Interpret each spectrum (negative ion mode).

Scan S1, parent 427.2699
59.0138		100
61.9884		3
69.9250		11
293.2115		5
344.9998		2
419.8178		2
Best ion formula, uncertain: C23H39O7-. (p = 0.67). CE 27.5.
Annotated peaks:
- 59.0138 = C2H3O2-

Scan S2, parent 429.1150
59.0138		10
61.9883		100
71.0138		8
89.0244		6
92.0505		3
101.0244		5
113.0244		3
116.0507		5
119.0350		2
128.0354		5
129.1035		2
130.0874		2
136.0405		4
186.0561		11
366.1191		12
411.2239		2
Candidate ion formulas, none certain: C17H21N2O11- 0.85. Assuming C17H21N2O11-: fragments: 186.0561 C11H8NO2-, 136.0405 C7H6NO2-, 128.0354 C5H6NO3-, 116.0507 C8H6N-, 101.0244 C4H5O3-, 89.0244 C3H5O3-, 71.0138 C3H3O2-, 59.0138 C2H3O2-. CE 27.5.

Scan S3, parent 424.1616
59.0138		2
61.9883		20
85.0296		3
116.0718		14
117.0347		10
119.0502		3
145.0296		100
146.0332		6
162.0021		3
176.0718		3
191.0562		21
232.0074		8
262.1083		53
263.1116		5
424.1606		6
Mass differences fit C6H10O5 to 262.1083. By mass alone: 116.0718 C5H10NO2-. CE 27.5.

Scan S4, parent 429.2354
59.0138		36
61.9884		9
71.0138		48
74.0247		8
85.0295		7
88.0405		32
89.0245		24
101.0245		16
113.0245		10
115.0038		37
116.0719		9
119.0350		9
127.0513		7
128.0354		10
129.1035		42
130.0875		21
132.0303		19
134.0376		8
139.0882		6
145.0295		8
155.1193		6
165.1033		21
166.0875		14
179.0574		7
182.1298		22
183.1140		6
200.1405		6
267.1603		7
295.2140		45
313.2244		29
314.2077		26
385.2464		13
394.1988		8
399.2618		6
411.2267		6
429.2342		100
Mass differences fit H2O to 411.2267, H2O + NH3 to 394.1988, CO2 to 385.2464. Candidate ion formulas, none certain: C19H33N4O7- 0.65. Assuming C19H33N4O7-: fragment formulas: 411.2267 C19H31N4O6-, 394.1988 C19H28N3O6-, 385.2464 C18H33N4O5-, 313.2244 C15H29N4O3-, 267.1603 C15H23O4-, 200.1405 C9H18N3O2-, 183.1140 C9H15N2O2-, 182.1298 C9H16N3O-, 166.0875 C9H12NO2-, 165.1033 C9H13N2O-, 155.1193 C8H15N2O-, 145.0295 C9H5O2-, 139.0882 C7H11N2O-, 132.0303 C4H6NO4-, 130.0875 C6H12NO2-, 129.1035 C6H13N2O-, 128.0354 C5H6NO3-, 127.0513 C5H7N2O2-, 119.0350 C4H7O4-, 116.0719 C5H10NO2-, 115.0038 C4H3O4-, 113.0245 C5H5O3-, 101.0245 C4H5O3-, 89.0245 C3H5O3-, 88.0405 C3H6NO2-, 85.0295 C4H5O2-, 74.0247 C2H4NO2-, 71.0138 C3H3O2-, 59.0138 C2H3O2-. CE 27.5.

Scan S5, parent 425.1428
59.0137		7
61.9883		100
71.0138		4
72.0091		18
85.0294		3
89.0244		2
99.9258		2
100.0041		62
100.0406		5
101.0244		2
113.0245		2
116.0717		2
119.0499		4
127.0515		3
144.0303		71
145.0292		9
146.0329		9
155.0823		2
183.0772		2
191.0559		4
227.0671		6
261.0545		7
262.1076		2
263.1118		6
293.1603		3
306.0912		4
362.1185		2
Best ion formula, uncertain: C16H21N6O8-. (p = 0.56). CE 27.5.
Annotated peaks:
- 263.1118 = C7H15N6O5-
- 191.0559 = C7H11O6-
- 145.0292 = C9H5O2-
- 144.0303 = C5H6NO4-
- 119.0499 = C8H7O-
- 100.0406 = C4H6NO2-
- 100.0041 = C3H2NO3-
- 72.0091 = C2H2NO2-
- 71.0138 = C3H3O2-
- 59.0137 = C2H3O2-

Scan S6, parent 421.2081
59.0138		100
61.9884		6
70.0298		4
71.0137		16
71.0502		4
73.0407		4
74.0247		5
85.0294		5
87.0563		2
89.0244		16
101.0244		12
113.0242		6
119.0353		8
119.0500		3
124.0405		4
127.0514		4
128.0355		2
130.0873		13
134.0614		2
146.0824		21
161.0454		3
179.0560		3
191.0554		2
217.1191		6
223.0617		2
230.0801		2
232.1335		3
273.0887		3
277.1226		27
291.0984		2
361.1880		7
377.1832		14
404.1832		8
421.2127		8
Likely formula C19H34O10 ([M-H]-, ion C19H33O10-). (p = 0.78). CE 27.5.
Annotated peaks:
- 421.2127 = precursor
- 377.1832 = C17H29O9-
- 361.1880 = C17H29O8-
- 119.0353 = C4H7O4-
- 113.0242 = C5H5O3-
- 101.0244 = C4H5O3-
- 89.0244 = C3H5O3-
- 85.0294 = C4H5O2-
- 71.0137 = C3H3O2-
- 59.0138 = C2H3O2-

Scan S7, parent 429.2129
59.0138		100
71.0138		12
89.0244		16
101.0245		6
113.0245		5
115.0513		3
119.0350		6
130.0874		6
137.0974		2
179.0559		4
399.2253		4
Likely formula C21H34O9 ([M-H]-, ion C21H33O9-). (p = 0.73). CE 27.5.
Annotated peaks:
- 119.0350 = C4H7O4-
- 113.0245 = C5H5O3-
- 101.0245 = C4H5O3-
- 89.0244 = C3H5O3-
- 71.0138 = C3H3O2-
- 59.0138 = C2H3O2-

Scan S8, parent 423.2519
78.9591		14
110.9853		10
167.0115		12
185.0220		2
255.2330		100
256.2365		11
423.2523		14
[M-H]- of C20H41O7P; a weak lead is CCCCCCCCCCCCCCCC(=O)OCC(O)COP(=O)(O)OC or something close to it. Likely class: Glycerophospholipids. (p = 0.56). CE 27.5.
Annotated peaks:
- 423.2523 = precursor
- 255.2330 = C16H31O2-
- 167.0115 = C4H8O5P-
- 110.9853 = CH4O4P-
- 78.9591 = O3P-
Candidates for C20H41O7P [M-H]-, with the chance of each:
- CCCCCCCCCCCCCCCC(=O)OCC(O)COP(=O)(O)OC (56%)
- CCCCCCCCCCCCCCCC(=O)OC(CO)COP(=O)(O)OC (in silico) (4%)
- (2-methoxy-3-phosphonooxypropyl) hexadecanoate, CCCCCCCCCCCCCCCC(=O)OCC(COP(=O)(O)O)OC (4%)
- something else (36%)

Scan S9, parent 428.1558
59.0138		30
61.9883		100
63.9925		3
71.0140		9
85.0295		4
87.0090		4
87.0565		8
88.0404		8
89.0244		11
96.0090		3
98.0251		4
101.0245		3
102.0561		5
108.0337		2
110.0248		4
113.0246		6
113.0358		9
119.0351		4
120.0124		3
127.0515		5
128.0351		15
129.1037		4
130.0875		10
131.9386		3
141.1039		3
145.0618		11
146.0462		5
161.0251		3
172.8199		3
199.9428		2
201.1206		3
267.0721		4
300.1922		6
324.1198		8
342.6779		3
Best ion formula, uncertain: C19H26NO10-. (p = 0.59). CE 27.5.
Annotated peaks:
- 267.0721 = C9H15O9-
- 146.0462 = C5H8NO4-
- 130.0875 = C6H12NO2-
- 128.0351 = C5H6NO3-
- 113.0246 = C5H5O3-
- 110.0248 = C5H4NO2-
- 102.0561 = C4H8NO2-
- 89.0244 = C3H5O3-
- 88.0404 = C3H6NO2-
- 87.0090 = C3H3O3-
- 71.0140 = C3H3O2-
- 59.0138 = C2H3O2-

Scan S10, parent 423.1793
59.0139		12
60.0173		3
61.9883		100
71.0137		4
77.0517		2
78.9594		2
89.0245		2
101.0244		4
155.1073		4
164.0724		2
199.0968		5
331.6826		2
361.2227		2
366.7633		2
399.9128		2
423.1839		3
By mass alone: 59.0139 C2H3O2-. CE 27.5.

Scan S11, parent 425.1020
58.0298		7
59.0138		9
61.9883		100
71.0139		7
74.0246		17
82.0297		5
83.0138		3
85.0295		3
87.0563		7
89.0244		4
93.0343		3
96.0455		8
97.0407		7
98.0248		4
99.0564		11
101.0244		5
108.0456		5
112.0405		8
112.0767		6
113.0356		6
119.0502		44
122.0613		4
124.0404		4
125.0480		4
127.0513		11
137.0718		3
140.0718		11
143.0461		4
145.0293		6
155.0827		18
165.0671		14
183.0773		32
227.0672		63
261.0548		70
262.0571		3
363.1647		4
By mass alone: 155.0827 C7H11N2O2-, 140.0718 C7H10NO2-, 127.0513 C5H7N2O2-, 113.0356 C4H5N2O2-, 112.0767 C6H10NO-, 112.0405 C5H6NO2-, 108.0456 C6H6NO-, 101.0244 C4H5O3-, 99.0564 C4H7N2O-, 97.0407 C4H5N2O-, 96.0455 C5H6NO-, 87.0563 C3H7N2O-, 74.0246 C2H4NO2-, 71.0139 C3H3O2-, 59.0138 C2H3O2-, 58.0298 C2H4NO-. Often a marker: 74.0246 (glycinate); isomers are possible. CE 27.5.

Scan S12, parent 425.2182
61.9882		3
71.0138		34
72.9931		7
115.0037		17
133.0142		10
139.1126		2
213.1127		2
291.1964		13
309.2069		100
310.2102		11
Likely formula C22H34O8 ([M-H]-, ion C22H33O8-). CE 27.5.

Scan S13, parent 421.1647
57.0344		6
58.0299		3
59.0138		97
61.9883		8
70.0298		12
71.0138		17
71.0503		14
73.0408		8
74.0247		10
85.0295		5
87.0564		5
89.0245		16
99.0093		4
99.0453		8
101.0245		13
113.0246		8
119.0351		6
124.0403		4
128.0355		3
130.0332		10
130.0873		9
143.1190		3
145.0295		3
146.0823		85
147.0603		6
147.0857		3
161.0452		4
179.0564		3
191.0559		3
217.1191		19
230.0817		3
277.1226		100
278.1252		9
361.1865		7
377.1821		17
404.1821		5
By mass alone: 146.0823 C6H12NO3-, 130.0873 C6H12NO2-, 113.0246 C5H5O3-, 101.0245 C4H5O3-, 99.0453 C5H7O2-, 89.0245 C3H5O3-, 87.0564 C3H7N2O-, 74.0247 C2H4NO2-, 73.0408 C2H5N2O-, 71.0503 C4H7O-, 71.0138 C3H3O2-, 70.0298 C3H4NO-, 59.0138 C2H3O2-, 57.0344 C3H5O-. Often a marker: 89.0245 (lactate); isomers are possible. CE 27.5.

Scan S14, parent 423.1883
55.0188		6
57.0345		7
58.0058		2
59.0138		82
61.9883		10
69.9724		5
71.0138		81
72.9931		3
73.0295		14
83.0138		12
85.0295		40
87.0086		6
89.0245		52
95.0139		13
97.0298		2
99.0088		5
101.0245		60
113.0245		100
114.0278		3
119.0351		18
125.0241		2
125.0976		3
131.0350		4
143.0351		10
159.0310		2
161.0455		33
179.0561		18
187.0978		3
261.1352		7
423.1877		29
Likely formula C18H32O11 ([M-H]-, ion C18H31O11-). (p = 0.83). CE 27.5.
Annotated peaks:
- 423.1877 = precursor
- 261.1352 = C12H21O6-
- 179.0561 = C6H11O6-
- 161.0455 = C6H9O5-
- 143.0351 = C6H7O4-
- 131.0350 = C5H7O4-
- 119.0351 = C4H7O4-
- 113.0245 = C5H5O3-
- 101.0245 = C4H5O3-
- 99.0088 = C4H3O3-
- 95.0139 = C5H3O2-
- 89.0245 = C3H5O3-
- 87.0086 = C3H3O3-
- 85.0295 = C4H5O2-
- 83.0138 = C4H3O2-
- 73.0295 = C3H5O2-
- 71.0138 = C3H3O2-
- 59.0138 = C2H3O2-
- 57.0345 = C3H5O-
- 55.0188 = C3H3O-

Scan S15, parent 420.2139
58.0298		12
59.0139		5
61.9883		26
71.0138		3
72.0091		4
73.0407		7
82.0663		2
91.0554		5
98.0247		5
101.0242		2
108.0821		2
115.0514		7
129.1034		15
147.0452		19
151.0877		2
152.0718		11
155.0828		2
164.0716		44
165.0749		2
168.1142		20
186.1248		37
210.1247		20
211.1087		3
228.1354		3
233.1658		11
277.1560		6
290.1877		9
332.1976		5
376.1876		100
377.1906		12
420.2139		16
The ion is C21H30N3O6-. (p = 1.00). CE 27.5.
Annotated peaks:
- 420.2139 = precursor
- 290.1877 = C16H24N3O2-
- 277.1560 = C15H21N2O3-
- 233.1658 = C14H21N2O-
- 210.1247 = C10H16N3O2-
- 186.1248 = C8H16N3O2-
- 168.1142 = C8H14N3O-
- 164.0716 = C9H10NO2-
- 152.0718 = C8H10NO2-
- 147.0452 = C9H7O2-
- 129.1034 = C6H13N2O-
- 115.0514 = C4H7N2O2-
- 98.0247 = C4H4NO2-
- 91.0554 = C7H7-
- 73.0407 = C2H5N2O-
- 72.0091 = C2H2NO2-
- 59.0139 = C2H3O2-
- 58.0298 = C2H4NO-

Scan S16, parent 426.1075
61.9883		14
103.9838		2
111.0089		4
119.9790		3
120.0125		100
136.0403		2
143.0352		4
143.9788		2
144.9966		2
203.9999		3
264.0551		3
Candidate ion formulas, none certain: C15H24NO11S- 0.57. CE 27.5.

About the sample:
Study organism: Lycium chinense
Mass spectrometer: Q Exactive
Project: Reference metabolome of Lycium chinense, several tissues, redundant spectra removed
